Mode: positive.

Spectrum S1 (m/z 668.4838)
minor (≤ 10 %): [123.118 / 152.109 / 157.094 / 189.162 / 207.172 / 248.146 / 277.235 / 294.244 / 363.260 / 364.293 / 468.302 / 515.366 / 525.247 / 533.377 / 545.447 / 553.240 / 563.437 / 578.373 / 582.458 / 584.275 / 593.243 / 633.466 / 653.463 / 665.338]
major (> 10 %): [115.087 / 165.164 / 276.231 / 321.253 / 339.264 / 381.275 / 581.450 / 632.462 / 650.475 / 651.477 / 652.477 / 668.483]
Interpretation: Best ion formula, uncertain: C36H66N3O8+. It comes off at 248 s.
Peak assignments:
115.087: C5H11N2O+
123.118: C9H15+
165.164: C12H21+
207.172: C9H23N2O3+
276.231: C18H30NO+
294.244: C18H32NO2+
321.253: C19H33N2O2+
339.264: C19H35N2O3+
381.275: C21H37N2O4+
515.366: C27H51N2O7+
533.377: C27H53N2O8+
581.450: C33H61N2O6+
632.462: C36H62N3O6+
650.475: C36H64N3O7+
668.483: C36H66N3O8+ (precursor)

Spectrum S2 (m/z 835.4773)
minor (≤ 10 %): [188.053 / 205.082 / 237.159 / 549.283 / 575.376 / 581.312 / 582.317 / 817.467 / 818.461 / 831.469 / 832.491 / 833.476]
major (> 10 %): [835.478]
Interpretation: C43H68N6NaO7S+; most likely C43H68N6O7S as [M+Na]+. No structure assigned. Another ion of the same compound would help confirm this. It comes off at 238 s.
Peak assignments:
237.159: C13H21N2O2+
817.467: C43H66N6NaO6S+

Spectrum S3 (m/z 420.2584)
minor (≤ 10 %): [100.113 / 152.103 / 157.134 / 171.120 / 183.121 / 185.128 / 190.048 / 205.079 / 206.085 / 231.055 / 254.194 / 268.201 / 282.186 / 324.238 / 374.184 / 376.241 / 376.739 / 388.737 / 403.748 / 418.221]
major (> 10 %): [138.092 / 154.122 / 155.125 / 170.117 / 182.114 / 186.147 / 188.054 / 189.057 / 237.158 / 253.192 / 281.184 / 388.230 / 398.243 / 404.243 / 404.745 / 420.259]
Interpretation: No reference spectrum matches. Formula: undetermined. Precursor loses CH4O to 388.230. Fragments with one fitting formula: 157.134 C8H17N2O+. It comes off at 233 s.

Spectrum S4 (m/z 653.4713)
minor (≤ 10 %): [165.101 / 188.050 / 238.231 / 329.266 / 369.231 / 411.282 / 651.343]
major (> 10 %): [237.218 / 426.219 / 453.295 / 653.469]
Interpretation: C34H66N2NaO8+; most likely C34H66N2O8 as [M+Na]+. No structure assigned. Another ion of the same compound would help confirm this. It comes off at 243 s.
Peak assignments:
237.218: C14H30NaO+
411.282: C20H40N2NaO5+
453.295: C22H42N2NaO6+
653.469: C34H66N2NaO8+ (precursor)

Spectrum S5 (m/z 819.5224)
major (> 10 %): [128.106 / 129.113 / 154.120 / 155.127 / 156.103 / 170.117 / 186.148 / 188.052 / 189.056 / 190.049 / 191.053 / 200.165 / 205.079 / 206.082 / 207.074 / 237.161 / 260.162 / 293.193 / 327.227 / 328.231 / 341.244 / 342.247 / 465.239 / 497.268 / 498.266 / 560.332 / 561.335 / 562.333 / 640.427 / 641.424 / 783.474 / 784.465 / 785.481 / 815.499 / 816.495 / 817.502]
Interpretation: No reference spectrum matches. Formula: undetermined. Fragments with one fitting formula: 129.113 C5H13N4+. It comes off at 245 s.

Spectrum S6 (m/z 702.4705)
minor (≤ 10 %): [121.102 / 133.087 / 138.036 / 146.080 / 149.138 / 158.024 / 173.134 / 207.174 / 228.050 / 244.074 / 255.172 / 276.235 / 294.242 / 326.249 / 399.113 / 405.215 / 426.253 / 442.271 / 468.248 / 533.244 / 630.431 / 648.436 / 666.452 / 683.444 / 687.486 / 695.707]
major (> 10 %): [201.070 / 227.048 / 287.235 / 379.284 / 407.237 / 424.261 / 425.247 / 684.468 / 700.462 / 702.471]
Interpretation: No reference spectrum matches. Formula: undetermined. Precursor loses 3 H2O to 648.436. Fragments with one fitting formula: 146.080 C6H12NO3+, 133.087 C6H13O3+, 121.102 C9H13+. Commonly read as 133.087 (polyethylene glycol unit), though other structures fit. It comes off at 252 s.

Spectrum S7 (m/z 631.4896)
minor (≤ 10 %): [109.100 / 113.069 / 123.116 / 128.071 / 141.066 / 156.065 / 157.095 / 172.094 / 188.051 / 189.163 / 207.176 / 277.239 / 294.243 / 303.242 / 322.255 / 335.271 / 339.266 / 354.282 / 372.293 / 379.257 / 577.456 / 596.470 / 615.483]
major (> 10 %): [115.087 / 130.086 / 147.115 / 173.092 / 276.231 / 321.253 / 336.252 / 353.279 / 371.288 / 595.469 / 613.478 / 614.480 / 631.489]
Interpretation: C34H67N2O8+; most likely C34H66N2O8 as [M+H]+. No structure assigned. It comes off at 243 s.
Peak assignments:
109.100: C8H13+
115.087: C5H11N2O+
123.116: C9H15+
128.071: C6H10NO2+
130.086: C6H12NO2+
141.066: C6H9N2O2+
156.065: C7H10NO3+
173.092: C7H13N2O3+
189.163: C14H21+
276.231: C18H30NO+
277.239: C18H31NO+•
294.243: C18H32NO2+
303.242: C19H31N2O+
321.253: C19H33N2O2+
336.252: C20H34NO3+
353.279: C20H37N2O3+
371.288: C20H39N2O4+
577.456: C34H61N2O5+
595.469: C34H63N2O6+
613.478: C34H65N2O7+
631.489: C34H67N2O8+ (precursor)

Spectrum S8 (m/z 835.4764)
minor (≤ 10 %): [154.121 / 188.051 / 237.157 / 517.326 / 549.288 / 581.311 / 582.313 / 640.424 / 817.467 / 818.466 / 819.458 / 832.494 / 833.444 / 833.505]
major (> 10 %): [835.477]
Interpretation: C43H68N6NaO7S+; most likely C43H68N6O7S as [M+Na]+. No structure assigned. Another ion of the same compound would help confirm this. It comes off at 237 s.
Peak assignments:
154.121: C7H17NNaO+
237.157: C11H22N2NaO2+
817.467: C43H66N6NaO6S+
819.458: C43H66N5NaO7S+•
835.477: C43H68N6NaO7S+ (precursor)

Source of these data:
Species: Cyanobacteria
Acquired on: maXis
Study: Cyanobacteria Plate 32 33 34
